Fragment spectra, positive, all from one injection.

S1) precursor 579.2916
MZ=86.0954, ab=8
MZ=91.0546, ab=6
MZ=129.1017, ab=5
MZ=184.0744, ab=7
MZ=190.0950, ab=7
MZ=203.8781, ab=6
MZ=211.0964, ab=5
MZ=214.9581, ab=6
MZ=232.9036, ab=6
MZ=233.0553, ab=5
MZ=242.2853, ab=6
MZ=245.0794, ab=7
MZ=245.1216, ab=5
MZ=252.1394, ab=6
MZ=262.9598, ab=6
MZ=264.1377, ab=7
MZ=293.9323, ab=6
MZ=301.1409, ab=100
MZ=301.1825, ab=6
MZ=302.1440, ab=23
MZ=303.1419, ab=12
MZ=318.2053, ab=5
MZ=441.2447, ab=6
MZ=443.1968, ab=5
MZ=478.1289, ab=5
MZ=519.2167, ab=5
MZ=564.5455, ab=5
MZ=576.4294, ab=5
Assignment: Tentative composition C32H44NaO8+. This scan alone may not settle the call. Elutes at 440 s.
Peak formulas, by exact mass: 301.1825 C19H25O3+; 301.1409 C16H22NaO4+; 211.0964 C11H15O4+; 91.0546 C7H7+

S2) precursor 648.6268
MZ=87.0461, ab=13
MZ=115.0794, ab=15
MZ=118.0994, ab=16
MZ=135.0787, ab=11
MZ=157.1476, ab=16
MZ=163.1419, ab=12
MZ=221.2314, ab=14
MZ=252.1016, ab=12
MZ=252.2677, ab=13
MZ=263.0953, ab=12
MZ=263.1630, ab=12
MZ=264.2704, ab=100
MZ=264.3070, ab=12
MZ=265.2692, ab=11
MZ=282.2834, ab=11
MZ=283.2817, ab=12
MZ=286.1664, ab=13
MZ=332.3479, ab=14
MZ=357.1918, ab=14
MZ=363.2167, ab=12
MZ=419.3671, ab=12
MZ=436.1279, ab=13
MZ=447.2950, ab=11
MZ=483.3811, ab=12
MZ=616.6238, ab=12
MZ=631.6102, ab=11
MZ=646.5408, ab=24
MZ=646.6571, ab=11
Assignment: A weak lead: Cer 42:1;O3, C42H83NO4, [M+H-H2O]+. Some main peaks are unassigned, so the spectrum may be mixed. Elutes at 555 s.

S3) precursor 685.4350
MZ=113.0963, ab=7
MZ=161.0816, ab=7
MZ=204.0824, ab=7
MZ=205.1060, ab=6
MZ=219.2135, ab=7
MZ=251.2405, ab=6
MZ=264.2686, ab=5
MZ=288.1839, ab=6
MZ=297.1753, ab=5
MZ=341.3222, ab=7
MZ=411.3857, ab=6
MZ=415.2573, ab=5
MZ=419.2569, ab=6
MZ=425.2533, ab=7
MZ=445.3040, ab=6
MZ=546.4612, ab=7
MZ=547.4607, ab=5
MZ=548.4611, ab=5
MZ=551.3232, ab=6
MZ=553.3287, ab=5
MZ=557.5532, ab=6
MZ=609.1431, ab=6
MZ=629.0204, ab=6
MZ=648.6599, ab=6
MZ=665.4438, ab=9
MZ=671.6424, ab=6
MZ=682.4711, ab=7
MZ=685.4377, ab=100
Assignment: Tentative composition C42H63NaO4P+. Another ion of the same compound would help confirm this. Elutes at 523 s.

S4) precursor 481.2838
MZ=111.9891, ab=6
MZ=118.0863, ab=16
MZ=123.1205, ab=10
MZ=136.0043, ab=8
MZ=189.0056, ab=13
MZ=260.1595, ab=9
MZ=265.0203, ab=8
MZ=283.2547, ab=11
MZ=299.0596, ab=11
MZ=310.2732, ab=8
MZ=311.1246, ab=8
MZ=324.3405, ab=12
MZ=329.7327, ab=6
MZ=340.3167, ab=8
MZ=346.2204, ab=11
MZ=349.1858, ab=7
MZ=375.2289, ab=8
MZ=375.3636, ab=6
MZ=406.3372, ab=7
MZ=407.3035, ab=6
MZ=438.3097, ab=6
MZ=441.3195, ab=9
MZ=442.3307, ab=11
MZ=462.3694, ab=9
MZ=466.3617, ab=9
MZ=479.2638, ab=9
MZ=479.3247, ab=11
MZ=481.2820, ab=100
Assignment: The ion is C28H43NaO3P+. Another ion of the same compound would help confirm this. Elutes at 593 s.

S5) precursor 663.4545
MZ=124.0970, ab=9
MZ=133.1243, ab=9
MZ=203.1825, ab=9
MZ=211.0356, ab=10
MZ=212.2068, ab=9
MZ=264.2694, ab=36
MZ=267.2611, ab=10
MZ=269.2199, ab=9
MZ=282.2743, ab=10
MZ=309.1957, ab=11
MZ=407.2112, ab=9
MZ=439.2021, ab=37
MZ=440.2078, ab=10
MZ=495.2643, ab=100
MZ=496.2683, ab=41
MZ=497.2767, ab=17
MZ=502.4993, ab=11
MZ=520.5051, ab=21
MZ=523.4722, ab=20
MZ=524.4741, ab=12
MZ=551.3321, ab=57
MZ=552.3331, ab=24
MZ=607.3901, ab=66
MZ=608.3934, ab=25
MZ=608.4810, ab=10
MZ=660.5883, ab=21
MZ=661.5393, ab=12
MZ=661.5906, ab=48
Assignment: [M+H]+ of C42H63O4P; best candidate, uncertain: Tris(2,4-di-tert-butylphenyl)phosphate, CC(C)(C)c1ccc(OP(=O)(Oc2ccc(C(C)(C)C)cc2C(C)(C)C)Oc2ccc(C(C)(C)C)cc2C(C)(C)C)c(C(C)(C)C)c1. Likely class: Organic phosphoric acids and derivatives. Elutes at 539 s.
Peak formulas, by exact mass: 607.3901 C38H56O4P+ loss of C4H8; 551.3321 C34H48O4P+; 495.2643 C30H40O4P+; 439.2021 C26H32O4P+
Possible structures for C42H63O4P [M+H]+ (probability): Tris(2,4-di-tert-butylphenyl)phosphate, CC(C)(C)c1ccc(OP(=O)(Oc2ccc(C(C)(C)C)cc2C(C)(C)C)Oc2ccc(C(C)(C)C)cc2C(C)(C)C)c(C(C)(C)C)c1, p=0.54; tris(2,6-ditert-butylphenyl) phosphate, CC(C)(C)c1cccc(C(C)(C)C)c1OP(=O)(Oc1c(C(C)(C)C)cccc1C(C)(C)C)Oc1c(C(C)(C)C)cccc1C(C)(C)C, p=0.09; tris(2,5-ditert-butylphenyl) phosphate, CC(C)(C)c1ccc(C(C)(C)C)c(OP(=O)(Oc2cc(C(C)(C)C)ccc2C(C)(C)C)Oc2cc(C(C)(C)C)ccc2C(C)(C)C)c1, p=0.03; not listed, p=0.34

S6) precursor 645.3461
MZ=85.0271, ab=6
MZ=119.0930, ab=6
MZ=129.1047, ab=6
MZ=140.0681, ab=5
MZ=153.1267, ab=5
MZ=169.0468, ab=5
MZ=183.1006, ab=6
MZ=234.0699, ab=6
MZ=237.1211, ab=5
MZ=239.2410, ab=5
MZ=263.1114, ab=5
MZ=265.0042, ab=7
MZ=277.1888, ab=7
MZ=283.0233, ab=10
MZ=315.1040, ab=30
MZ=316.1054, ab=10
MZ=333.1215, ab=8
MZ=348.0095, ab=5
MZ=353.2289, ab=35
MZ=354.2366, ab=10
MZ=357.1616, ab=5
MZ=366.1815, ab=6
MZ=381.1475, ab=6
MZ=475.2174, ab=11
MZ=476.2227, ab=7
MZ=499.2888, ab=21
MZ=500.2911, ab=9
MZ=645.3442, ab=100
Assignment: Tentative composition C30H54NaO13+. Elutes at 379 s.
Peak formulas, by exact mass: 645.3442 precursor; 499.2888 C24H44NaO9+; 265.0042 C4H9O13+; 169.0468 C6H10NaO4+; 153.1267 C10H17O+
Possible structures for C30H54O13 [M+Na]+ (probability): CCCCCCCC(CC(=O)O)OC(=O)CC(CCCCC)OC1OC(C)C(O)C(O)C1OC1OC(C)C(O)C(O)C1O, p=0.10; CCCCCCC(CC(=O)O)OC(=O)CC(CCCCCC)OC1OC(C)C(O)C(O)C1OC1OC(C)C(O)C(O)C1O, p=0.10; CCCCCCCC(CC(=O)OC(CCCCC)CC(=O)O)OC1OC(C)C(O)C(O)C1OC1OC(C)C(O)C(O)C1O, p=0.04; not listed, p=0.76

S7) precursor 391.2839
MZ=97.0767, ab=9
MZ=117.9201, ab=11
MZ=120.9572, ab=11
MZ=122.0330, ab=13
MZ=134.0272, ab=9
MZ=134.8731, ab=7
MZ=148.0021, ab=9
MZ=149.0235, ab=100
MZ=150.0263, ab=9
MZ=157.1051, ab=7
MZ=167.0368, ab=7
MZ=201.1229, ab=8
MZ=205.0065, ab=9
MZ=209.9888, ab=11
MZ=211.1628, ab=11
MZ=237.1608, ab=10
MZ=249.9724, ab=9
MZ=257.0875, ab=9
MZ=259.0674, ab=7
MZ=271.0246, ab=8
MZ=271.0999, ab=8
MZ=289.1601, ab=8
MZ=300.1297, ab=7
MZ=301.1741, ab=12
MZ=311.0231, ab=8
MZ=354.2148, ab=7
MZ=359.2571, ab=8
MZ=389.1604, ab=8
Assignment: Tentative composition C24H39O4+. Likely class: Benzene and substituted derivatives. Elutes at 215 s.
Peak formulas, by exact mass: 359.2571 C23H35O3+ loss of CH4O; 149.0235 C8H5O3+

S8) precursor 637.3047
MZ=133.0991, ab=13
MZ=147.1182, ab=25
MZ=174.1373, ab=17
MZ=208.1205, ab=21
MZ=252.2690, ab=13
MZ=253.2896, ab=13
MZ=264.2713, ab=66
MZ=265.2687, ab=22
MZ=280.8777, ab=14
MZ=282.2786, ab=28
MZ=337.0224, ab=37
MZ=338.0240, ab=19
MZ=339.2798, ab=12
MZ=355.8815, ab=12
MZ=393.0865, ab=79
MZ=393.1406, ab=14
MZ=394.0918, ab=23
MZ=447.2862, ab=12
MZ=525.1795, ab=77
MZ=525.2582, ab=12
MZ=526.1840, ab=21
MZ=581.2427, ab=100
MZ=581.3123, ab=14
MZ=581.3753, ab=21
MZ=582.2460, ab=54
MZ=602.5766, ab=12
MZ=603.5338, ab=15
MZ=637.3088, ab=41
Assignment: Tentative composition C23H46N6NaO13+. This scan alone may not settle the call. Elutes at 522 s.
Peak formulas, by exact mass: 637.3088 precursor; 581.2427 C19H38N6NaO13+ loss of C4H8; 525.1795 C15H30N6NaO13+; 393.1406 C16H25O11+; 282.2786 C18H36NO+; 253.2896 C18H37+; 252.2690 C17H34N+; 147.1182 C11H15+

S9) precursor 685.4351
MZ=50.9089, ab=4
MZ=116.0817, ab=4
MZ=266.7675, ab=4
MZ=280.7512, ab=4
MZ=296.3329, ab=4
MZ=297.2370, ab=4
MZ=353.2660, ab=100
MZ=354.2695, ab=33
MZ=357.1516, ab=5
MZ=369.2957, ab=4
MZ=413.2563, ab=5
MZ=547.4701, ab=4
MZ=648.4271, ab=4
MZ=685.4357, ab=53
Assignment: Tentative composition C42H63NaO4P+. Another ion of the same compound would help confirm this. Elutes at 509 s.

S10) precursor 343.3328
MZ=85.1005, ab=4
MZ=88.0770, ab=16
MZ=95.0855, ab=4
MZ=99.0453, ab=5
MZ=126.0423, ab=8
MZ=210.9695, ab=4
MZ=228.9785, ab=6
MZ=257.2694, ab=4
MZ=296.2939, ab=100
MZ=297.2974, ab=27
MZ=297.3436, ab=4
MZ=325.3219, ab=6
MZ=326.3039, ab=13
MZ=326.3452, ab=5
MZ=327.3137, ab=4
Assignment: Tentative composition C20H43N2O2+. Elutes at 391 s.
Peak formulas, by exact mass: 326.3039 C20H40NO2+ loss of NH3; 325.3219 C20H41N2O+ loss of H2O; 296.2939 C19H38NO+ loss of CH5NO; 99.0453 C5H7O2+; 95.0855 C7H11+; 88.0770 C4H10NO+; 85.1005 C6H13+

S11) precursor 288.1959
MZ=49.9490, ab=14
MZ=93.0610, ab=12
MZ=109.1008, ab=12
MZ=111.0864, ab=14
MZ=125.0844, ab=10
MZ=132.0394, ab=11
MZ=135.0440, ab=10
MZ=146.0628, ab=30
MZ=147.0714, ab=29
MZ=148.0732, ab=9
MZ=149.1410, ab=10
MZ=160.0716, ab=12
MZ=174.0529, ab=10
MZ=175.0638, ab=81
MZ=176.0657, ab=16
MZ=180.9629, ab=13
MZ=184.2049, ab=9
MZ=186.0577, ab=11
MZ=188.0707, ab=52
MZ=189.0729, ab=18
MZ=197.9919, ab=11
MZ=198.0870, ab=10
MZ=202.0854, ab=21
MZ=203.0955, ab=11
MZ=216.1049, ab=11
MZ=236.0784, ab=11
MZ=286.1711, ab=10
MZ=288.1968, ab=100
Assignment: The ion is C18H26NO2+. Elutes at 410 s.

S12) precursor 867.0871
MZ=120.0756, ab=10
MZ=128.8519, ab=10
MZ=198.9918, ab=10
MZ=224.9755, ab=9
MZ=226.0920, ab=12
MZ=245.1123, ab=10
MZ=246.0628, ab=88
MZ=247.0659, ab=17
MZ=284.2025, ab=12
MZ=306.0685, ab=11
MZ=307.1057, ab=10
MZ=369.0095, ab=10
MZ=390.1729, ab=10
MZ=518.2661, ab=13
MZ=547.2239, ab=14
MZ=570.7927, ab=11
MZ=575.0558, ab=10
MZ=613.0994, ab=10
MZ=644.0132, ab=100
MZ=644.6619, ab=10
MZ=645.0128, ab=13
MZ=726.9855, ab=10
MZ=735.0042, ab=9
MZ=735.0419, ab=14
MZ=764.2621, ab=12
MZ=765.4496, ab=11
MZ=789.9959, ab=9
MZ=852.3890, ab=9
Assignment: Mass differences fit C5H8O4 to 735.0419. No formula scored well. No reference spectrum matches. Elutes at 259 s.

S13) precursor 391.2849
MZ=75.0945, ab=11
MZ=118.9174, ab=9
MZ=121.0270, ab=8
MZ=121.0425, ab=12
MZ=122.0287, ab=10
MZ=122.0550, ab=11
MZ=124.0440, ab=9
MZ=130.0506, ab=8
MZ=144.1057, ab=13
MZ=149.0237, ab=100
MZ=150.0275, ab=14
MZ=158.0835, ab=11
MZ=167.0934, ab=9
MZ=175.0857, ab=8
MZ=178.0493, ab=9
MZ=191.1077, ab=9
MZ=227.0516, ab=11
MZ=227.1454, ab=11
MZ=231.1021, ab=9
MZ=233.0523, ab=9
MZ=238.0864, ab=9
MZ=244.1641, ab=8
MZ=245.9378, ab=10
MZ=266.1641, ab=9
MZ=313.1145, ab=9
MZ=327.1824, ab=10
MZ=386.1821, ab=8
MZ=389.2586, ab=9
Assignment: Tentative composition C24H39O4+. Some main peaks are unassigned, so the spectrum may be mixed. Elutes at 198 s.

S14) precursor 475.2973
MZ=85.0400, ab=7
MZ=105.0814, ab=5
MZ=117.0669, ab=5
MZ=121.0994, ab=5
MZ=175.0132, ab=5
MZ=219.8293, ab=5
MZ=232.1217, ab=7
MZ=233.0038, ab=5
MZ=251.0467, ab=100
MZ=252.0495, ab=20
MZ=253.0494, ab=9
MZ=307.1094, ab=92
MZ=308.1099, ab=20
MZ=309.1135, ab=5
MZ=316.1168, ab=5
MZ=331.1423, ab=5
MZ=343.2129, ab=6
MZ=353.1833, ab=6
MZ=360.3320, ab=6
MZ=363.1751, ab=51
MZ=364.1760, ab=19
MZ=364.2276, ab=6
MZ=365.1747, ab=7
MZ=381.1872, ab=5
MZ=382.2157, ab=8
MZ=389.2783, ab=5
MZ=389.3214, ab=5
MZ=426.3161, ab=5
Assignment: [M+H]+ of C28H43O4P; best candidate, uncertain: bis(2,4-ditert-butylphenyl) hydrogen phosphate, CC(C)(C)c1ccc(OP(=O)(O)Oc2ccc(C(C)(C)C)cc2C(C)(C)C)c(C(C)(C)C)c1. Likely class: Organic phosphoric acids and derivatives. Elutes at 497 s.
Peak formulas, by exact mass: 363.1751 C20H28O4P+; 307.1094 C16H20O4P+; 251.0467 C12H12O4P+
Possible structures for C28H43O4P [M+H]+ (probability): bis(2,4-ditert-butylphenyl) hydrogen phosphate, CC(C)(C)c1ccc(OP(=O)(O)Oc2ccc(C(C)(C)C)cc2C(C)(C)C)c(C(C)(C)C)c1, p=0.66; not listed, p=0.34

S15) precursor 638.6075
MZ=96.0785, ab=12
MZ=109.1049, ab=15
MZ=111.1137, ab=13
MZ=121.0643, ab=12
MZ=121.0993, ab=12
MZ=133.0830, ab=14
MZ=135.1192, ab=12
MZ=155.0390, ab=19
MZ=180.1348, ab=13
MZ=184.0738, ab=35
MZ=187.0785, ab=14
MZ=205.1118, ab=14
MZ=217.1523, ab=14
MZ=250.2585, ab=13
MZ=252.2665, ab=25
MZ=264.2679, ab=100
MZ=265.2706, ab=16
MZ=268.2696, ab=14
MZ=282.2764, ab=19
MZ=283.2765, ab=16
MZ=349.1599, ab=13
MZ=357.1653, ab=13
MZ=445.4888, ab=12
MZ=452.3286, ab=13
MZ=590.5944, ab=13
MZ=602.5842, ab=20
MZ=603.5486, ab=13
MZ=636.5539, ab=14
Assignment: Mass differences fit 2 H2O to 602.5842. Candidate ion formulas, none certain: C40H80NO4+ (34% of fragment height). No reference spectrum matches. Elutes at 541 s.

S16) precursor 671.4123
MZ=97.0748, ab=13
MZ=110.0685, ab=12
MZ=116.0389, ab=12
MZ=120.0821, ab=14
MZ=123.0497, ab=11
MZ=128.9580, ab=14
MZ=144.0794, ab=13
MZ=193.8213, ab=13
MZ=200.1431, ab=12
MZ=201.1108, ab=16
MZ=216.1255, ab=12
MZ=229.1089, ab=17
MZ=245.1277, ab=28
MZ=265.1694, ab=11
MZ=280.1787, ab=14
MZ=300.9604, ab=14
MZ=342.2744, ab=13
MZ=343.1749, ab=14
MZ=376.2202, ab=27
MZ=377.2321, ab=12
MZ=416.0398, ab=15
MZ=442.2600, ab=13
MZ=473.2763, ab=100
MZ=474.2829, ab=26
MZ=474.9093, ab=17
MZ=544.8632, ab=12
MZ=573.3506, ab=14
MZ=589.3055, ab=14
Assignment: C35H55N6O7+; most likely C35H54N6O7 as [M+H]+. No structure assigned. Likely class: Polypeptides. This scan alone may not settle the call. Elutes at 258 s.
Peak formulas, by exact mass: 474.2829 C27H40NO6+; 473.2763 C25H37N4O5+; 442.2600 C26H36NO5+; 342.2744 C18H36N3O3+; 265.1694 C18H21N2+; 245.1277 C14H17N2O2+; 216.1255 C11H14N5+; 200.1431 C14H18N+; 120.0821 C8H10N+; 97.0748 C5H9N2+
Possible structures for C35H54N6O7 [M+H]+ (probability): CC(C)CC(NC(=O)C(Cc1ccccc1)NC(=O)C1CCCN1C(=O)C1CCCN1C(=O)C(NC(=O)C(N)C(C)C)C(C)C)C(=O)O, p=0.46; CCC(C)C(NC(=O)C(Cc1ccccc1)NC(=O)C1CCCN1C(=O)C1CCCN1C(=O)C(NC(=O)C(N)C(C)C)C(C)C)C(=O)O (in silico), p=0.04; not listed, p=0.50

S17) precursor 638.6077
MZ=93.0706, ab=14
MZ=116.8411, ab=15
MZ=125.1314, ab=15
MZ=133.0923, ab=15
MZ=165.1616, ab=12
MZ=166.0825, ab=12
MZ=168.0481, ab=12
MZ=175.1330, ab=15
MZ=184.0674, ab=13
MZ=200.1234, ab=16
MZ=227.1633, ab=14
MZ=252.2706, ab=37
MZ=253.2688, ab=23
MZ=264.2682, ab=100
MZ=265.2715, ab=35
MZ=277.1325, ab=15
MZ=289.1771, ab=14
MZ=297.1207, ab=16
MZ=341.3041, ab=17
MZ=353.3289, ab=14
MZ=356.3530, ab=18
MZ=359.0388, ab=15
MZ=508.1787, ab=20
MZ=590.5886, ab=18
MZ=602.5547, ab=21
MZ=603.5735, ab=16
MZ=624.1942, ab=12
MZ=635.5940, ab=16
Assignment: Tentative composition C40H80NO4+. Elutes at 558 s.

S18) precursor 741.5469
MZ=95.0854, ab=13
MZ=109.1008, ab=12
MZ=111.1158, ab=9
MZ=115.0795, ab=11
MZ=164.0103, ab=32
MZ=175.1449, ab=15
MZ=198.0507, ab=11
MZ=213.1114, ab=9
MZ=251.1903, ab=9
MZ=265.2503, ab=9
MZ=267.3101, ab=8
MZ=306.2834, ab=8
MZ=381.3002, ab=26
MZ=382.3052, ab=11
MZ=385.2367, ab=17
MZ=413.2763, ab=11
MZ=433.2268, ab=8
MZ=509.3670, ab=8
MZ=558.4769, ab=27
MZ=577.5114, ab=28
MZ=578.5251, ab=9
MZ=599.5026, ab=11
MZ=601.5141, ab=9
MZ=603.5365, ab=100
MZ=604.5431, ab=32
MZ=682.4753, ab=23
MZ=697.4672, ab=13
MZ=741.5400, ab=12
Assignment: Mass differences fit C3H9N to 682.4753. By mass alone: 111.1158 C8H15+, 95.0854 C7H11+. No formula scored well. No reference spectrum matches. Elutes at 556 s.

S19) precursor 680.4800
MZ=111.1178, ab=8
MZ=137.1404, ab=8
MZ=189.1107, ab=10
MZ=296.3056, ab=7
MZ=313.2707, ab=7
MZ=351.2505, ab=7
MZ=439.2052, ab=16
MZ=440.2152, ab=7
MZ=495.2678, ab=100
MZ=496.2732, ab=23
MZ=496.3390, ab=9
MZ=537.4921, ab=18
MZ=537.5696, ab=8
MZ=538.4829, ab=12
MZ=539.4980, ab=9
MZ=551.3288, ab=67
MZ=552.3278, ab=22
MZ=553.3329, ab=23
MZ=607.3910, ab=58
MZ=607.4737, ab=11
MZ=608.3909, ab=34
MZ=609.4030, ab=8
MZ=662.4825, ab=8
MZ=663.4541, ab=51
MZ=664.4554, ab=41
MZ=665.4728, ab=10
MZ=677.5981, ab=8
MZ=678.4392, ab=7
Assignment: Tentative composition C42H67NO4P+. Likely class: Organic phosphoric acids and derivatives. Elutes at 541 s.
Peak formulas, by exact mass: 663.4541 C42H64O4P+ loss of NH3; 609.4030 C38H58O4P+ loss of C4H9N; 608.3909 C37H55NO4P+ loss of C5H12; 607.3910 C38H56O4P+ loss of C4H11N; 552.3278 C33H47NO4P+; 551.3288 C34H48O4P+; 495.2678 C30H40O4P+; 439.2052 C26H32O4P+; 111.1178 C8H15+

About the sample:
Organism listed for the study: Homo sapiens
MS platform: maXis
Preparation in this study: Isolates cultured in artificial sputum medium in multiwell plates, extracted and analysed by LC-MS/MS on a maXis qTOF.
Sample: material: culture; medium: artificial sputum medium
Project: CF Strains ASM Media
